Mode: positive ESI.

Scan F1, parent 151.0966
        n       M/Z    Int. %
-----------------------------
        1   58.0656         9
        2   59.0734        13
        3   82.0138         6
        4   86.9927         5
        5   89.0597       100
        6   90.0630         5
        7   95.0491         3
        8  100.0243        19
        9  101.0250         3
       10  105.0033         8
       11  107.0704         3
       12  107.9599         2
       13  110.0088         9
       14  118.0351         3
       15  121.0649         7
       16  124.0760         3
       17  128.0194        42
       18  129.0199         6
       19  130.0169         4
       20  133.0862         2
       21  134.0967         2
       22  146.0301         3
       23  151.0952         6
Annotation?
[M+H]+ of C6H14O4, probably Triethylene glycol, OCCOCCOCCO. Confidence 0.76. RT = 25 s.
Annotated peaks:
  m/z 89.0597 C4H9O2+
  m/z 151.0952 C6H15O4+ (precursor)
Ranked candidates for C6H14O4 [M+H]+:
  Triethylene glycol, OCCOCCOCCO, p=0.76
  something else, p=0.24

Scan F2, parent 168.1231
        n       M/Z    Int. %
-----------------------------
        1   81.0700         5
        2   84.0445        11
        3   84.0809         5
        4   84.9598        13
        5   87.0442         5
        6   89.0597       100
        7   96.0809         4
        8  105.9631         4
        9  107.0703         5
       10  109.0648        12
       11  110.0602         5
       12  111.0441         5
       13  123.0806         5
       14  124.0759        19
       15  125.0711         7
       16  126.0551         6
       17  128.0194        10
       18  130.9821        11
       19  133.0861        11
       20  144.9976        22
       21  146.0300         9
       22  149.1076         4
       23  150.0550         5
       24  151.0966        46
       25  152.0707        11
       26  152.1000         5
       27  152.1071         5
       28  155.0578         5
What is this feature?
Tentatively Triethylene glycol, OCCOCCOCCO (C6H14O4, [M+NH4]+). Confidence 0.69. RT = 26 s.
Annotated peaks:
  m/z 87.0442 C4H7O2+
  m/z 89.0597 C4H9O2+
  m/z 107.0703 C4H11O3+
  m/z 133.0861 C6H13O3+
  m/z 151.0966 C6H15O4+
Ranked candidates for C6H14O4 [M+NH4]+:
  Triethylene glycol, OCCOCCOCCO, p=0.69
  something else, p=0.31

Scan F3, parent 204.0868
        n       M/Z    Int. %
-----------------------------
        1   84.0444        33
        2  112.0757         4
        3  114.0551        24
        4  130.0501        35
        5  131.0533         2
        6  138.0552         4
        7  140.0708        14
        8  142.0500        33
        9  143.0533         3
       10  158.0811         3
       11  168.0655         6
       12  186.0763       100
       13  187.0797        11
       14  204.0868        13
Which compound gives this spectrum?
C8H14NO5+; most likely C8H13NO5 as [M+H]+. No structure assigned. Confidence 0.85. RT = 17 s.
Annotated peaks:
  m/z 84.0444 C4H6NO+
  m/z 114.0551 C5H8NO2+
  m/z 130.0501 C5H8NO3+
  m/z 140.0708 C7H10NO2+
  m/z 142.0500 C6H8NO3+
  m/z 168.0655 C8H10NO3+
  m/z 186.0763 C8H12NO4+
  m/z 204.0868 C8H14NO5+ (precursor)

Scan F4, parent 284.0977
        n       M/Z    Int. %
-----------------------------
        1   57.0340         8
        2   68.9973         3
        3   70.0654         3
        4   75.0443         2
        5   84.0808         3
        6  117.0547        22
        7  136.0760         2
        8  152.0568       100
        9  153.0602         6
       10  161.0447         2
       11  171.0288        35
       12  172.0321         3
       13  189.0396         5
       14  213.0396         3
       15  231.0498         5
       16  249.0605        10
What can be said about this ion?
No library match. Formula: undetermined. Losses from the precursor: H2O + NH3 to 249.0605. Fragments with one fitting formula: 117.0547 C5H9O3+, 57.0340 C3H5O+. RT = 21 s

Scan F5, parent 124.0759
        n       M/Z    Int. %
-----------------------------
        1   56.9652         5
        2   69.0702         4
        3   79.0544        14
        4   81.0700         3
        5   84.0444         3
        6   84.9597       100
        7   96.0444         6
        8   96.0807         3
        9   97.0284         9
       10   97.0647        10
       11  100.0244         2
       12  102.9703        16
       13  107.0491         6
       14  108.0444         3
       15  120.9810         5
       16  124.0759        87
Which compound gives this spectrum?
Composition C7H10NO+; not identified further. A better scan would help confirm this. RT = 23 s

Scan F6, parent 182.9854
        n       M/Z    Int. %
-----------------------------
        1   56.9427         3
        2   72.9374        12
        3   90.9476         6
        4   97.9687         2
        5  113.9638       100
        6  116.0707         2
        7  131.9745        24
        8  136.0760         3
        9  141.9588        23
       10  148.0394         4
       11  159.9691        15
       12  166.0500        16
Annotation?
Likely inorganic or metal-containing ion. Confidence 0.80. RT = 26 s

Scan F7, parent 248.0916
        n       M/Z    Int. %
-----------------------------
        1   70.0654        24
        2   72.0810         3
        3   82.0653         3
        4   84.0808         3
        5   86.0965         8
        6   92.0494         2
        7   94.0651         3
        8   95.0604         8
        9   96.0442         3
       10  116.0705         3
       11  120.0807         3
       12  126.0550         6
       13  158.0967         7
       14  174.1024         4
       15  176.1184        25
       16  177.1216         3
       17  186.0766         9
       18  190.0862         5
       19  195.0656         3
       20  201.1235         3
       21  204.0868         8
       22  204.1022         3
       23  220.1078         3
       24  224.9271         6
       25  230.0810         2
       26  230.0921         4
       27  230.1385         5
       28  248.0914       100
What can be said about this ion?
Best ion formula, uncertain: C13H14NO4+. A better scan would help confirm this. RT = 27 s

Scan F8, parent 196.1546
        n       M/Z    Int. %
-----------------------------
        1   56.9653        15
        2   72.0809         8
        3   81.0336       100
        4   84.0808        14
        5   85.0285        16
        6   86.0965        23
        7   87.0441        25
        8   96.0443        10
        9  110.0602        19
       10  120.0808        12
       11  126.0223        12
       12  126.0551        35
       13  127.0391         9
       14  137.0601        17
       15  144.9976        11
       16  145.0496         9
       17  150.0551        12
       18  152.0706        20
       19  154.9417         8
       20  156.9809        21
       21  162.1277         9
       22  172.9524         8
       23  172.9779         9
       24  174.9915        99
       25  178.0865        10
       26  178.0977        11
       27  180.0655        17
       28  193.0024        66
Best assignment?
Best ion formula, uncertain: C8H22NO4+. The call may need more than this one scan. Some main peaks are unassigned, so the spectrum may be mixed. RT = 25 s

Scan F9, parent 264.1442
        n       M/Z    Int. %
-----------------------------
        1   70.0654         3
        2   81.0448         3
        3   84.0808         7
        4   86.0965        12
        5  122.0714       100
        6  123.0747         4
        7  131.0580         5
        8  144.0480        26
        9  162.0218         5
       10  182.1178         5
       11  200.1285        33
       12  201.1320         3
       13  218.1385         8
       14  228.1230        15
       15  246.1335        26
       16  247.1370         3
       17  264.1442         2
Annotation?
Best ion formula, uncertain: C11H22NO6+. RT = 26 s

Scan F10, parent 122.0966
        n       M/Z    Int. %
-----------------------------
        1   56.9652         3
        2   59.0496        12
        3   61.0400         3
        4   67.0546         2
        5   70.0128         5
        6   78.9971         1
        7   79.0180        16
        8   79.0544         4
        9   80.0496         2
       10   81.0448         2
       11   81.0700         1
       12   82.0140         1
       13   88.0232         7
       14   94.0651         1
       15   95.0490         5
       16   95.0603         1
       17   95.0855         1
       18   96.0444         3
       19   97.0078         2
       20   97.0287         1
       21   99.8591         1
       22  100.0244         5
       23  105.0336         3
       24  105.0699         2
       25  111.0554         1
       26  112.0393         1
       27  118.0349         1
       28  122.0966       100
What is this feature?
Composition C8H12N+; not identified further. A better scan would help confirm this. RT = 27 s

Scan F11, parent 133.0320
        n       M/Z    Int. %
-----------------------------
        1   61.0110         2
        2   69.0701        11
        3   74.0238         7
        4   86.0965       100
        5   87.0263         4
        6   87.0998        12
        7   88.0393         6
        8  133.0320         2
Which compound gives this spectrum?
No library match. Formula: undetermined. Fragments with one fitting formula: 69.0701 C5H9+. RT = 20 s

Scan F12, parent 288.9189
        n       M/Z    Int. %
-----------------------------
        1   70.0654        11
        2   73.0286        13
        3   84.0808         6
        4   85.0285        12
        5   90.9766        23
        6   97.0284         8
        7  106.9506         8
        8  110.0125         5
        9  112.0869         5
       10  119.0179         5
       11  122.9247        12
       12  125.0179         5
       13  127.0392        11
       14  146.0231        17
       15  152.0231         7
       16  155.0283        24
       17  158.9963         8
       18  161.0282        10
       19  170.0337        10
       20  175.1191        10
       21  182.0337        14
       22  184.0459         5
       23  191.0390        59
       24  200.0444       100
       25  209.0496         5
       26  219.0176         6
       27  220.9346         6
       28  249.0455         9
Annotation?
Likely inorganic or metal-containing ion. A better scan would help confirm this. Confidence 0.73. RT = 14 s

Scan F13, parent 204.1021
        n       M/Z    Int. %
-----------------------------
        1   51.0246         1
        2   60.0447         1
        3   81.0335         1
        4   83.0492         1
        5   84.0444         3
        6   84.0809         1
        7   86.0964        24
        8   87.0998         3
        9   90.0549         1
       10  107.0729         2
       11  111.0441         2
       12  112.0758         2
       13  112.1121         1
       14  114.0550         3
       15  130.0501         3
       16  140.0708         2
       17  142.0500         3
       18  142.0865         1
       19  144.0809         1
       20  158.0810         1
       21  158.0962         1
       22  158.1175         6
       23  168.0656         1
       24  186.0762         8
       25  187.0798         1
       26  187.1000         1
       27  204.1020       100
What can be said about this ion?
Best ion formula, uncertain: C12H14NO2+. RT = 25 s

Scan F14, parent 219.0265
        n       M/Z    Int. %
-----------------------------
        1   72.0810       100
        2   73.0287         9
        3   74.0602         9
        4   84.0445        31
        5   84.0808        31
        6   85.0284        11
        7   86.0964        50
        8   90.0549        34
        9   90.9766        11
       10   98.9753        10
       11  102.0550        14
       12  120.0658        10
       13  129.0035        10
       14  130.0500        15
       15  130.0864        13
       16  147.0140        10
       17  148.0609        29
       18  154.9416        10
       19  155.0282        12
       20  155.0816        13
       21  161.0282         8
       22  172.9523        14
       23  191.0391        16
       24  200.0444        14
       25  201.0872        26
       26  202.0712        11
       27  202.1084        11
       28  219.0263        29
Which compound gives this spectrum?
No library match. Formula: undetermined. Fragments with one fitting formula: 130.0500 C5H8NO3+, 102.0550 C4H8NO2+, 90.0549 C3H8NO2+, 85.0284 C4H5O2+, 84.0445 C4H6NO+, 74.0602 C3H8NO+, 73.0287 C3H5O2+. RT = 15 s

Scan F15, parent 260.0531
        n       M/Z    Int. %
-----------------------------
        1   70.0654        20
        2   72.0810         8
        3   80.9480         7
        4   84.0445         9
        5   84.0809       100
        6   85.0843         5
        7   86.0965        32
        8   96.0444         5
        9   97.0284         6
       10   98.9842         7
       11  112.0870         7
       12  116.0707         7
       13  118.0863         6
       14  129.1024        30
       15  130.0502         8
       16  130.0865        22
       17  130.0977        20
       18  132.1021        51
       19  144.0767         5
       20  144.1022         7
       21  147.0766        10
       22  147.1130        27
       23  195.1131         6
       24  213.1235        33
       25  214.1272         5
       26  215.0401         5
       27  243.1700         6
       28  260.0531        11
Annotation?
C8H15KNO6+; most likely C8H15NO6 as [M+K]+. No structure assigned. Another ion of the same compound would help confirm this. Confidence 0.81. RT = 16 s.
Annotated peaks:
  m/z 70.0654 C4H8N+
  m/z 72.0810 C4H10N+
  m/z 84.0445 C4H6NO+
  m/z 84.0809 C5H10N+
  m/z 86.0965 C5H12N+
  m/z 96.0444 C5H6NO+
  m/z 97.0284 C5H5O2+
  m/z 98.9842 C2H4KO2+
  m/z 116.0707 C5H10NO2+
  m/z 118.0863 C5H12NO2+
  m/z 130.0502 C5H8NO3+
  m/z 130.0865 C6H12NO2+
  m/z 132.1021 C6H14NO2+
  m/z 260.0531 C8H15KNO6+ (precursor)

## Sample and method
Sample origin: Homo sapiens
Acquired on: Q Exactive
Sample: material: stool; clinical group: schizophrenia; method: positive mode, Q Exactive
Study: Schizophrenia and aging study
